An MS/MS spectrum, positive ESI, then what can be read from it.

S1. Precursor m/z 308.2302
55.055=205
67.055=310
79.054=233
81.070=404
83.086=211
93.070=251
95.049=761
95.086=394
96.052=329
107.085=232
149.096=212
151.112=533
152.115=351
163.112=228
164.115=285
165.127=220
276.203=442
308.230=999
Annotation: Best ion formula, uncertain: C19H31O3+. The selected precursor is its M+1 isotope peak. Elutes at 8.6 min.

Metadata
Source given for the study: environmental samples
Mass spectrometer: Q Exactive
Study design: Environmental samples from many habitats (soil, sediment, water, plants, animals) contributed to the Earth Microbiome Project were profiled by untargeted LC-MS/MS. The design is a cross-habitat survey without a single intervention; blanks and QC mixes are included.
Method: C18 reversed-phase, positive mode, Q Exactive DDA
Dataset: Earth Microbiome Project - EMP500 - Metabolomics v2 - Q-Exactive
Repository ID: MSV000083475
